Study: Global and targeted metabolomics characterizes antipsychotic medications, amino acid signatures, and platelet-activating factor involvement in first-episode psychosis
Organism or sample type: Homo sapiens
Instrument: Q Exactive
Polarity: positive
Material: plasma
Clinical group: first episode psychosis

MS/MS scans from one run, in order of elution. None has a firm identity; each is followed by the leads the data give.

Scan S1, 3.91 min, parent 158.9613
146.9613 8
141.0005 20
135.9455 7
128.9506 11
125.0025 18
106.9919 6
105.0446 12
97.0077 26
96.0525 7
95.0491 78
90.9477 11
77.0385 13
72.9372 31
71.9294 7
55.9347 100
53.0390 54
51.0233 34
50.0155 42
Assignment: Reads as iron adduct ion (FeC3H5NO3+).

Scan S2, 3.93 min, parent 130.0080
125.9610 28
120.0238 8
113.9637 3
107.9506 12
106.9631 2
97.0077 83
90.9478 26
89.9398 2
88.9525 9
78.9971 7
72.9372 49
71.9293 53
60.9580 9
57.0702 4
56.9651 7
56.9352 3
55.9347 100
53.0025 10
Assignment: Likely inorganic or metal-containing ion.

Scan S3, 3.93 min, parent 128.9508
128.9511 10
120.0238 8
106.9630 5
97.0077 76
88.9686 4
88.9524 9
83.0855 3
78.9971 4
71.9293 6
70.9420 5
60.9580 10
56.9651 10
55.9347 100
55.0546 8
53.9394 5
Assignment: Reads as iron adduct ion (FeC2H3NO2+).

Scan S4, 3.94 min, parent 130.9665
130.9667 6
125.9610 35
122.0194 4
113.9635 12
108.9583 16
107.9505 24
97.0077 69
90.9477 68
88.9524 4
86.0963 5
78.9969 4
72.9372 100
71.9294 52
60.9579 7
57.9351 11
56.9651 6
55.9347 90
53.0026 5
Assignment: Likely inorganic or metal-containing ion.

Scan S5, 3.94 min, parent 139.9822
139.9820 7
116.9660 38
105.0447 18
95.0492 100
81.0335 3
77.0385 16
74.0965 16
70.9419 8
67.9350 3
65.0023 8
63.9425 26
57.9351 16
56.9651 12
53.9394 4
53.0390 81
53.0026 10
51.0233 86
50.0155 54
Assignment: No annotation.

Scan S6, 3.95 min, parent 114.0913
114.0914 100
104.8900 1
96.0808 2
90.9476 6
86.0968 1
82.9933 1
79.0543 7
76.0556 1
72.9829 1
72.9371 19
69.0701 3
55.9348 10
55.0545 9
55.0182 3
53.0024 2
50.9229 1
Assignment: Ion formula C6H12NO+; adduct and structure open.

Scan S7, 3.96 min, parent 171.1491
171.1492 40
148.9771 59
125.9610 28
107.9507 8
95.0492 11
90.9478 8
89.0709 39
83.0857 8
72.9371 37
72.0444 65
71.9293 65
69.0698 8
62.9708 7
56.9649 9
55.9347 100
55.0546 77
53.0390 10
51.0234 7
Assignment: Ion C9H19N2O+, likely [M+H]+ of C9H18N2O; structure open. Some main peaks are unassigned, so the spectrum may be mixed.

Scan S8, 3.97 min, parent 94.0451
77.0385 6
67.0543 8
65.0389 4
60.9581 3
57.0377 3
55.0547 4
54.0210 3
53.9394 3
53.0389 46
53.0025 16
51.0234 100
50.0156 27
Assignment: Unknown.

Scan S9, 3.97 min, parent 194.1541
194.1541 100 C12H20NO+ precursor
176.1067 6
148.1120 16 C10H14N+ (C2H6O lost)
135.0439 9
107.0492 11 C7H7O+ (C5H13N lost)
95.0493 6 C6H7O+ (C6H13N lost)
81.0698 6 C6H9+ (C6H11NO lost)
79.0542 6 C6H7+ (C6H13NO lost)
70.0652 8 C4H8N+ (C8H12O lost)
67.0544 10 C5H7+ (C7H13NO lost)
58.0654 7 C3H8N+ (C9H12O lost)
56.9651 7
55.0546 7 C4H7+ (C8H13NO lost)
55.0182 5 C3H3O+ (C9H17N lost)
53.0389 6 C4H5+ (C8H15NO lost)
53.0026 8 C3HO+ (C9H19N lost)
51.0234 14 C4H3+ (C8H17NO lost)
50.0155 7 C4H2+•
Assignment: Tentative composition C12H20NO+.

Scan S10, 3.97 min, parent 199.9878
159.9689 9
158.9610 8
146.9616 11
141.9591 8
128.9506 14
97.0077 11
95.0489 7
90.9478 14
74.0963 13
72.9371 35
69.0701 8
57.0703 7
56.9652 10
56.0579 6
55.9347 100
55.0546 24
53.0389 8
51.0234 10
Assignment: Reads as iron adduct ion (FeC5H8N2O3+).

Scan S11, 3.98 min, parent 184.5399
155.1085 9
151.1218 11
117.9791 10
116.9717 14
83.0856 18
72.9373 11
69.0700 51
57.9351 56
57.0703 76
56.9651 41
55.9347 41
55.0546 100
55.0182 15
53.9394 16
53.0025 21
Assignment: Unknown.

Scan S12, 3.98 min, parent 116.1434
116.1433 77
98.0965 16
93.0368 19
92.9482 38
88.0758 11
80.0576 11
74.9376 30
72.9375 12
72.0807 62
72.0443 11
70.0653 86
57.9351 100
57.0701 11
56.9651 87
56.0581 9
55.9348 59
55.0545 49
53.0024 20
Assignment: Neutral losses: C3H9N to 57.0701. Fragments with one fitting formula: 72.0807 C4H10N+, 57.0701 C4H9+.

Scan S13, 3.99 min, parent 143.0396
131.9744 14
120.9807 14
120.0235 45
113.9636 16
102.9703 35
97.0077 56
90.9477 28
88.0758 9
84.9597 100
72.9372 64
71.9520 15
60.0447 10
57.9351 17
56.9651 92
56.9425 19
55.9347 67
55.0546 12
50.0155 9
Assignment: Not annotated.

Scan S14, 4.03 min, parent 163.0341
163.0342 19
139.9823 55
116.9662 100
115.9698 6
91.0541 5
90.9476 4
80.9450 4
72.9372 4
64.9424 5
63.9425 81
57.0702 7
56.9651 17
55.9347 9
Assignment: Likely inorganic or metal-containing ion.

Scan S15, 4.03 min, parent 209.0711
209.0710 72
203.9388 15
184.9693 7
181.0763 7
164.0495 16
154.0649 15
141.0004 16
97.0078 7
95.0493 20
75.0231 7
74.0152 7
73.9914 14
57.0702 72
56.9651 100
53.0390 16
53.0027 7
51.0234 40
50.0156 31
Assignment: Tentative composition C13H9N2O+. The call may need more than this one scan.
